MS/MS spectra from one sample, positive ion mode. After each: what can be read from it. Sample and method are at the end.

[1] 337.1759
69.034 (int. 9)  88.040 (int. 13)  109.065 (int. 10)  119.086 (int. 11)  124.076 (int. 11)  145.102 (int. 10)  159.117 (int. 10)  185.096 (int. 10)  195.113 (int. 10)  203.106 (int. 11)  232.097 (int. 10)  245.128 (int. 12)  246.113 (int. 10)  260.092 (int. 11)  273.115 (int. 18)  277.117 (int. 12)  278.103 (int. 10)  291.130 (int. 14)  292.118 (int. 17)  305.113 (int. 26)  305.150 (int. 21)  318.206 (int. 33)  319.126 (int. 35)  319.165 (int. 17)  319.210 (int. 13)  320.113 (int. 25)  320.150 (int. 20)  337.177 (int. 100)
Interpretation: Best ion formula, uncertain: C17H25N2O5+. This scan alone may not settle the call. Observed at 4.5 min.
Peak formulas, by exact mass: 337.177 C17H25N2O5+ (precursor) | 320.150 C17H22NO5+ loss of NH3 | 305.150 C16H21N2O4+ loss of CH4O | 292.118 C15H18NO5+ loss of C2H7N | 278.103 C14H16NO5+ loss of C3H9N | 260.092 C14H14NO4+ loss of C3H11NO | 246.113 C14H16NO3+ loss of C3H9NO2 | 232.097 C13H14NO3+ | 203.106 C13H15O2+ | 195.113 C10H15N2O2+ | 185.096 C13H13O+ | 159.117 C12H15+ | 145.102 C11H13+ | 124.076 C7H10NO+ | 119.086 C9H11+ | 109.065 C7H9O+ | 88.040 C3H6NO2+ | 69.034 C4H5O+

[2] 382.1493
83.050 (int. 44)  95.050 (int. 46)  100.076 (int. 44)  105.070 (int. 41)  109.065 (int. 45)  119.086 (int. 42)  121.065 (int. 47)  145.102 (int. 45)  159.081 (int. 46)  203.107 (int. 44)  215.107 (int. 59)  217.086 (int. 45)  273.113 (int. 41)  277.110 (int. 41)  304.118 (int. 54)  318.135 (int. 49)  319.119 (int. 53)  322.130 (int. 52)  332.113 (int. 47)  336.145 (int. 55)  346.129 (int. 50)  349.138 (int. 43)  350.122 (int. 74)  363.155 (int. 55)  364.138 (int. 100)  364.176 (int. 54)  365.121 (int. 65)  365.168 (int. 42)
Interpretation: Ion formula C18H24NO8+; adduct and structure open. This scan alone may not settle the call. Observed at 4.5 min.
Peak formulas, by exact mass: 346.129 C18H20NO6+ loss of 2 H2O | 336.145 C17H22NO6+ loss of CH2O2 | 332.113 C17H18NO6+ loss of CH6O2 | 322.130 C16H20NO6+ loss of C2H4O2 | 319.119 C17H19O6+ loss of CH5NO2 | 318.135 C17H20NO5+ loss of CH2O2 + H2O | 304.118 C16H18NO5+ loss of C2H6O3 | 273.113 C16H17O4+ | 217.086 C13H13O3+ | 215.107 C14H15O2+ | 203.107 C13H15O2+ | 159.081 C11H11O+ | 145.102 C11H13+ | 121.065 C8H9O+ | 119.086 C9H11+ | 109.065 C7H9O+ | 105.070 C8H9+ | 95.050 C6H7O+ | 83.050 C5H7O+

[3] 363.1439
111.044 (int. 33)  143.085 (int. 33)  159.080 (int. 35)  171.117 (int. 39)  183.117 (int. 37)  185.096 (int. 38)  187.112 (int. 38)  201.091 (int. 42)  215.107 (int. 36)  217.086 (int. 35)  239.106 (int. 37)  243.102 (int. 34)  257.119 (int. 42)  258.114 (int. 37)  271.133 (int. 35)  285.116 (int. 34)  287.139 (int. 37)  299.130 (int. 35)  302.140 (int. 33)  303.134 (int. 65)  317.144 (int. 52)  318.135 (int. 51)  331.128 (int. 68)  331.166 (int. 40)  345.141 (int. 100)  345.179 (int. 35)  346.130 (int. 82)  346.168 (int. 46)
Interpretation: Ion C19H23O7+, likely [M+H]+ of C19H22O7; structure open. Observed at 4.5 min.
Peak formulas, by exact mass: 299.130 C18H19O4+ loss of CH2O2 + H2O | 271.133 C17H19O3+ loss of C2H4O4 | 257.119 C16H17O3+ | 243.102 C15H15O3+ | 217.086 C13H13O3+ | 215.107 C14H15O2+ | 201.091 C13H13O2+ | 187.112 C13H15O+ | 185.096 C13H13O+ | 183.117 C14H15+ | 171.117 C13H15+ | 159.080 C11H11O+ | 143.085 C11H11+ | 111.044 C6H7O2+

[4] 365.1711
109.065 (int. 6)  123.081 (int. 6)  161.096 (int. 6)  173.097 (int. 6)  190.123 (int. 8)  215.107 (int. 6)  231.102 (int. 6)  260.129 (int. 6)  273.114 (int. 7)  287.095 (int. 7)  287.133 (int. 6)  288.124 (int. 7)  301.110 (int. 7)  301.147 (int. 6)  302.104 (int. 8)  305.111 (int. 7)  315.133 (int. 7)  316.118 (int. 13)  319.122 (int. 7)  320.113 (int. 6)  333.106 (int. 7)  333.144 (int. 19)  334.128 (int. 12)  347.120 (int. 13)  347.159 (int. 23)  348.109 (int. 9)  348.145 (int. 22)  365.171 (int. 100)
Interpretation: Ion formula C18H25N2O6+; adduct and structure open. Observed at 4.4 min.
Peak formulas, by exact mass: 365.171 C18H25N2O6+ (precursor) | 348.145 C18H22NO6+ loss of NH3 | 333.144 C17H21N2O5+ loss of CH4O | 320.113 C16H18NO6+ loss of C2H7N | 316.118 C17H18NO5+ loss of CH7NO | 302.104 C16H16NO5+ loss of C2H9NO | 288.124 C16H18NO4+ loss of C2H7NO2 | 273.114 C16H17O4+ loss of C2H8N2O2 | 260.129 C15H18NO3+ | 231.102 C14H15O3+ | 215.107 C14H15O2+ | 190.123 C12H16NO+ | 173.097 C12H13O+ | 161.096 C11H13O+ | 109.065 C7H9O+

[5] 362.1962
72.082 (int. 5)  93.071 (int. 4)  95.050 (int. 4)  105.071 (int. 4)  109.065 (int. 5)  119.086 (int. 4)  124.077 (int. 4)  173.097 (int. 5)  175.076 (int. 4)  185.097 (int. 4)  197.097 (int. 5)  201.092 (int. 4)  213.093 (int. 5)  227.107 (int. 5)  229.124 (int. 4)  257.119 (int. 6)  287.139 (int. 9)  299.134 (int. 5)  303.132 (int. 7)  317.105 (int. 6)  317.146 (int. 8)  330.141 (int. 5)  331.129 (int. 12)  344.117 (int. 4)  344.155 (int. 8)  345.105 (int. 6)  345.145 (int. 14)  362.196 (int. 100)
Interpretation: Ion formula C20H28NO5+; adduct and structure open. Observed at 4.4 min.

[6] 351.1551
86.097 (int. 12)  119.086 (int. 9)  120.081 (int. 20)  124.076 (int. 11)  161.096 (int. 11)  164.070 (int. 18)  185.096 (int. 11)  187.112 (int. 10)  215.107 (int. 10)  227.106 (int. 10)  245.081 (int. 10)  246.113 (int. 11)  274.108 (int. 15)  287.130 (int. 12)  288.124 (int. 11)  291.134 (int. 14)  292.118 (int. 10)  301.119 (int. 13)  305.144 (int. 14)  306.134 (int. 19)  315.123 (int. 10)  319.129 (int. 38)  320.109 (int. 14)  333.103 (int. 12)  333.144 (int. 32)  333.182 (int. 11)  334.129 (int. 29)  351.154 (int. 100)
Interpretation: Mass differences fit NH3 to 334.129, CH4O to 319.129, CH3NO to 306.134, C2H4O2 to 291.134. Fragments with one fitting formula: 161.096 C11H13O+, 124.076 C7H10NO+, 120.081 C8H10N+, 119.086 C9H11+, 86.097 C5H12N+. Formula: undetermined. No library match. Observed at 4.5 min.

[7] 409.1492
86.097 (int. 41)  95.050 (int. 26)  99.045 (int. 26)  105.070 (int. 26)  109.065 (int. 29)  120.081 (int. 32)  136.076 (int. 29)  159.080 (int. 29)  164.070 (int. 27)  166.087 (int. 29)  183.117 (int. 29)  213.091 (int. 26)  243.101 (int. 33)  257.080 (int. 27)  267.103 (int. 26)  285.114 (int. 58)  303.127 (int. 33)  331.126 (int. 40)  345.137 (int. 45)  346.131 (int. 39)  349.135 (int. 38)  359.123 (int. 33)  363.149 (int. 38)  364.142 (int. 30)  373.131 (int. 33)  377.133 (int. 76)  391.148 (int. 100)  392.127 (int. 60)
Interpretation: Fragments with one fitting formula: 136.076 C8H10NO+, 120.081 C8H10N+, 109.065 C7H9O+, 105.070 C8H9+, 99.045 C5H7O2+, 95.050 C6H7O+, 86.097 C5H12N+. Formula: undetermined. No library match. Observed at 4.5 min.

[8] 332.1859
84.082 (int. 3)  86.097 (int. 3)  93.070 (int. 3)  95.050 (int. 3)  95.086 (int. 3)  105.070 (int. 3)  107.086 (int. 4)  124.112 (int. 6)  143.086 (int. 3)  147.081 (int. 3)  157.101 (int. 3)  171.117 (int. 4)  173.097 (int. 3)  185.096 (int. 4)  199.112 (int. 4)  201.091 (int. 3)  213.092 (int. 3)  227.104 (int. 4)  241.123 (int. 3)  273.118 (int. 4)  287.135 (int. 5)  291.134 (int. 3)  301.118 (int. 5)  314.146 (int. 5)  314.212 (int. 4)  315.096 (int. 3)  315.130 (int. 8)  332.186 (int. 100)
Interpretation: Best ion formula, uncertain: C19H26NO4+. Observed at 4.4 min.
Peak formulas, by exact mass: 332.186 C19H26NO4+ (precursor) | 241.123 C16H17O2+ loss of C3H9NO2 | 213.092 C14H13O2+ | 201.091 C13H13O2+ | 199.112 C14H15O+ | 185.096 C13H13O+ | 173.097 C12H13O+ | 171.117 C13H15+ | 157.101 C12H13+ | 147.081 C10H11O+ | 143.086 C11H11+ | 107.086 C8H11+ | 105.070 C8H9+ | 95.086 C7H11+ | 95.050 C6H7O+ | 93.070 C7H9+

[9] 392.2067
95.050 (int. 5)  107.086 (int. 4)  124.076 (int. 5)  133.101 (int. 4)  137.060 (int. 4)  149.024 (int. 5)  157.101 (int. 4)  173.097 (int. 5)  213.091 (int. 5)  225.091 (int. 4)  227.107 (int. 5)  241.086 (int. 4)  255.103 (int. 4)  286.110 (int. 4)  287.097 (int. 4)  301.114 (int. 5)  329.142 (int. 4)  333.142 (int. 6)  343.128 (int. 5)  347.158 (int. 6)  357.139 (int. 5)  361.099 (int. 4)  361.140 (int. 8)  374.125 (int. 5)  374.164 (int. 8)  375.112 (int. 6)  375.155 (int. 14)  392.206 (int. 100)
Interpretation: Best ion formula, uncertain: C21H30NO6+. Observed at 4.4 min.

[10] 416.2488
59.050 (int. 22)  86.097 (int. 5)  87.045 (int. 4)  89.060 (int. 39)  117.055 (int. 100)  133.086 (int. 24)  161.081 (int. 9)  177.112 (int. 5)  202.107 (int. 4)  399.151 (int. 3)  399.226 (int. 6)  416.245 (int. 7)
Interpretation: Tentatively COC(=O)COCCOCCOCCOCCOCCOCCOCCO (C17H34O10, [M+NH4]+). Likely class: Carboxylic acids and derivatives. Observed at 4.5 min.
Peak formulas, by exact mass: 202.107 C9H16NO4+ | 177.112 C8H17O4+ | 161.081 C7H13O4+ | 117.055 C5H9O3+ | 89.060 C4H9O2+ | 87.045 C4H7O2+ | 59.050 C3H7O+
Candidates for C17H34O10 [M+NH4]+, with the chance of each: COC(=O)COCCOCCOCCOCCOCCOCCOCCO (68%) | O=C(O)CCOCCOCCOCCOCCOCCOCCOCCO (4%) | not listed (28%)

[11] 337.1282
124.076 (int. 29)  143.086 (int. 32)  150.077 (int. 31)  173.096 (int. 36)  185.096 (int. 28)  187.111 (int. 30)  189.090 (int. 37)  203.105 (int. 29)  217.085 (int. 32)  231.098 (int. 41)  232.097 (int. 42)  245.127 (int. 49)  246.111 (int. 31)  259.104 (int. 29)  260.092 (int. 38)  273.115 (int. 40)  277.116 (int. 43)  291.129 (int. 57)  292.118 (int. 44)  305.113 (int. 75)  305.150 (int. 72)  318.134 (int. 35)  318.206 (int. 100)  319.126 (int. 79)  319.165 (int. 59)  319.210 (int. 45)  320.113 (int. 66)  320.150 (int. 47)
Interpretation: Best ion formula, uncertain: C17H21O7+. Observed at 4.5 min.

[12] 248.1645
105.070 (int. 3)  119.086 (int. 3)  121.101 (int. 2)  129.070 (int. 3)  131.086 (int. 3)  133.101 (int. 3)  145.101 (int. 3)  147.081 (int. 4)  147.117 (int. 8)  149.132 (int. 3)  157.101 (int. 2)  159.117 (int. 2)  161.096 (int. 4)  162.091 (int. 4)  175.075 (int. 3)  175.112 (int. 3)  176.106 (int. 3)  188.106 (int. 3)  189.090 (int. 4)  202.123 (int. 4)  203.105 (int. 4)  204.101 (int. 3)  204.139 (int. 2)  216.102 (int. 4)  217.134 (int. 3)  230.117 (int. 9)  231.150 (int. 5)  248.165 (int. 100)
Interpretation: Best ion formula, uncertain: C15H22NO2+. Observed at 4.4 min.
Peak formulas, by exact mass: 248.165 C15H22NO2+ (precursor) | 204.139 C13H18NO+ loss of C2H4O | 202.123 C13H16NO+ loss of C2H6O | 175.112 C12H15O+ loss of C3H7NO | 162.091 C10H12NO+ loss of C5H10O | 161.096 C11H13O+ loss of C4H9NO | 159.117 C12H15+ loss of C3H7NO2 | 157.101 C12H13+ loss of C3H9NO2 | 149.132 C11H17+ loss of C4H5NO2 | 147.117 C11H15+ | 147.081 C10H11O+ | 145.101 C11H13+ | 131.086 C10H11+ | 129.070 C10H9+ | 119.086 C9H11+ | 105.070 C8H9+
Candidates for C15H18O2 [M+NH4]+, with the chance of each: Dehydrocostus lactone, C=C1C(=O)OC2C1CCC(=C)C1CCC(=C)C12 (10%) | Eremanthin, C=C1C(=O)OC2C1CC=C(C)C1CCC(=C)C12 (4%) | C=C(C=O)C1CCC(=C)C2CC(=O)C(=C)C2C1 (4%) | not listed (82%)

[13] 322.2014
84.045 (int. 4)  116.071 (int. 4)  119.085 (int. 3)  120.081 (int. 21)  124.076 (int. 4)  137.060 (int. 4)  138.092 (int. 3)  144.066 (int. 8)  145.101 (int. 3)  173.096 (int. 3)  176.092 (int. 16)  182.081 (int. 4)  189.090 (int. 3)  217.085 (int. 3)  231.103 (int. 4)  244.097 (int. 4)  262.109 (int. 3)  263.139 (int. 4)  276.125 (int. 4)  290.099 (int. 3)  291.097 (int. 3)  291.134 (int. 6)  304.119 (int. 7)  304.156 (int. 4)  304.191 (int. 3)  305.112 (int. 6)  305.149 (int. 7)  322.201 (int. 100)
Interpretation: Best ion formula, uncertain: C18H28NO4+. Observed at 4.4 min.
Peak formulas, by exact mass: 322.201 C18H28NO4+ (precursor) | 304.191 C18H26NO3+ loss of H2O | 182.081 C9H12NO3+ | 176.092 C7H14NO4+ | 173.096 C12H13O+ | 145.101 C11H13+ | 144.066 C6H10NO3+ | 138.092 C8H12NO+ | 137.060 C8H9O2+ | 124.076 C7H10NO+ | 120.081 C8H10N+ | 119.085 C9H11+ | 116.071 C5H10NO2+ | 84.045 C4H6NO+

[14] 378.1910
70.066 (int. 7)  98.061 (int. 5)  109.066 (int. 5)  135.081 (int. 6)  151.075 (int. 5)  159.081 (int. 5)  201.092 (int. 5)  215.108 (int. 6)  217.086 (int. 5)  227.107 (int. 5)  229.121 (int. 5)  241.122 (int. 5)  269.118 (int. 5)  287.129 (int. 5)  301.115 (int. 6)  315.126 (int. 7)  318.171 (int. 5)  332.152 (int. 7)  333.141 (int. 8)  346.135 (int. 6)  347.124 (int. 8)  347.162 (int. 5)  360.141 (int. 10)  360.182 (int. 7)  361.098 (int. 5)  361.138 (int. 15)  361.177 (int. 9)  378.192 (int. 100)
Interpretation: Best ion formula, uncertain: C20H28NO6+. Observed at 4.5 min.
Peak formulas, by exact mass: 378.192 C20H28NO6+ (precursor) | 360.182 C20H26NO5+ loss of H2O | 318.171 C18H24NO4+ loss of C2H4O2 | 287.129 C17H19O4+ loss of C3H9NO2 | 269.118 C17H17O3+ | 241.122 C16H17O2+ | 227.107 C15H15O2+ | 217.086 C13H13O3+ | 215.108 C14H15O2+ | 201.092 C13H13O2+ | 159.081 C11H11O+ | 151.075 C9H11O2+ | 135.081 C9H11O+ | 109.066 C7H9O+ | 98.061 C5H8NO+ | 70.066 C4H8N+
Candidates for C20H24O6 [M+NH4]+, with the chance of each: Multigilin, C=C1C(=O)OC2C(O)C(C)C3C=CC(=O)C3(C)C(OC(=O)C(C)=CC)C12 (11%) | not listed (89%)

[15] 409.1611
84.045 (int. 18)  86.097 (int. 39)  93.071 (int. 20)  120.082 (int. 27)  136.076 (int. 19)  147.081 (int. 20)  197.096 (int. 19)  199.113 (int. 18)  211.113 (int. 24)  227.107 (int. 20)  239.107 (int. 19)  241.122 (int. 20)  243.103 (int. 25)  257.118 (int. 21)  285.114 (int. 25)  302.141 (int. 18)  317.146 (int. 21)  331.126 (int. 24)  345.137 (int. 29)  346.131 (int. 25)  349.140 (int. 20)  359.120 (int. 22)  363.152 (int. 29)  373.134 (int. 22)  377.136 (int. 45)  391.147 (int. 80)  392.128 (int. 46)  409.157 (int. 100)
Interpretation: Mass differences fit CH4O to 377.136, C2H4O2 to 349.140. Fragments with one fitting formula: 136.076 C8H10NO+, 120.082 C8H10N+, 86.097 C5H12N+. Formula: undetermined. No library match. Observed at 4.5 min.

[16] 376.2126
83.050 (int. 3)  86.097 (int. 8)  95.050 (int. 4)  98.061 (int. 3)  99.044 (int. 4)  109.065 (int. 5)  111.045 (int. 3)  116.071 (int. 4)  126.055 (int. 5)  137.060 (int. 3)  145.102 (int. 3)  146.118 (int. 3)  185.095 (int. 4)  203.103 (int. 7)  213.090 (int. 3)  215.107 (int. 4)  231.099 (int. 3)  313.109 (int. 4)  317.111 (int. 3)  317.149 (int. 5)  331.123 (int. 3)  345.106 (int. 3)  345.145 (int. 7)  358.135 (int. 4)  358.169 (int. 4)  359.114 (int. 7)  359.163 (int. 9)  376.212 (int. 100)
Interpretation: Best ion formula, uncertain: C21H30NO5+. This scan alone may not settle the call. Observed at 4.4 min.

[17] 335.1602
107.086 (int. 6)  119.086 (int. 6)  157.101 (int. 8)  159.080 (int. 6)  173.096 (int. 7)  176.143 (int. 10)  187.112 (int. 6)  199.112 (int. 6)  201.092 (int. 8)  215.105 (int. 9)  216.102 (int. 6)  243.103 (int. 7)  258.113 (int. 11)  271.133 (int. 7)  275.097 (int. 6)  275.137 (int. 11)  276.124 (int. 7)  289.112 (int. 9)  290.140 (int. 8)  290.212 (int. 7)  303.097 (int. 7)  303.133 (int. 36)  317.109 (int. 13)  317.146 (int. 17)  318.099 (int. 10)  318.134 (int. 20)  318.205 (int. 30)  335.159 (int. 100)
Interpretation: Ion formula C17H23N2O5+; adduct and structure open. Another ion of the same compound would help confirm this. Observed at 4.5 min.

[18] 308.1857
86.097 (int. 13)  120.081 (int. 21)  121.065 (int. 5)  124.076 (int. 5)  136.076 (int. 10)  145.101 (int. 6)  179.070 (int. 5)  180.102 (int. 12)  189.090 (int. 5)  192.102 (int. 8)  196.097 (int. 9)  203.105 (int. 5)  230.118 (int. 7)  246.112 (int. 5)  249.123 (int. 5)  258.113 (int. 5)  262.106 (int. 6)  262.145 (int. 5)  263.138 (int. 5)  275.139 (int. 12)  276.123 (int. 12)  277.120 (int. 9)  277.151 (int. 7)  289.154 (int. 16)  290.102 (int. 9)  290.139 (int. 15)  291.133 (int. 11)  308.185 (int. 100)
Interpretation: Best ion formula, uncertain: C17H26NO4+. Observed at 4.4 min.

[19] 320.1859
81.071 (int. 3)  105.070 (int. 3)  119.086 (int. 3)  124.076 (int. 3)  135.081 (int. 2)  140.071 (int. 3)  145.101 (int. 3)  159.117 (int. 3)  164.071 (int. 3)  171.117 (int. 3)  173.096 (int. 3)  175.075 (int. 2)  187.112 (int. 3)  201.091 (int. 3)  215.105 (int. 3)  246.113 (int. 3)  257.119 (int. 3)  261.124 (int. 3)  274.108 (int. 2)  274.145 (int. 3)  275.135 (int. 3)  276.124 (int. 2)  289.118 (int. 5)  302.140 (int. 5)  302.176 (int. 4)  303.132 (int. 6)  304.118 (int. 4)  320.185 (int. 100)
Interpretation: Best ion formula, uncertain: C18H26NO4+. Observed at 4.4 min.
Peak formulas, by exact mass: 320.185 C18H26NO4+ (precursor) | 302.176 C18H24NO3+ loss of H2O | 276.124 C15H18NO4+ loss of C3H8 | 274.145 C16H20NO3+ loss of C2H6O | 257.119 C16H17O3+ loss of C2H9NO | 246.113 C14H16NO3+ loss of C4H10O | 201.091 C13H13O2+ | 187.112 C13H15O+ | 175.075 C11H11O2+ | 173.096 C12H13O+ | 171.117 C13H15+ | 164.071 C9H10NO2+ | 159.117 C12H15+ | 145.101 C11H13+ | 140.071 C7H10NO2+ | 135.081 C9H11O+ | 124.076 C7H10NO+ | 119.086 C9H11+ | 105.070 C8H9+ | 81.071 C6H9+

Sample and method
Source given for the study: environmental samples
Preparation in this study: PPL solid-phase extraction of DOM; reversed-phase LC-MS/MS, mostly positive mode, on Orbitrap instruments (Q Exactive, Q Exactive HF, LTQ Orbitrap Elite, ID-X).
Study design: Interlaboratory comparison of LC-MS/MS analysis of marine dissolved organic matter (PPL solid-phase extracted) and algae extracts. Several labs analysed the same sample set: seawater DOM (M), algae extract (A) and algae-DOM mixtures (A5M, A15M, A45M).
Method: laboratory 12
Material: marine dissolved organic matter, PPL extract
Extract: PPL solid-phase extraction
Data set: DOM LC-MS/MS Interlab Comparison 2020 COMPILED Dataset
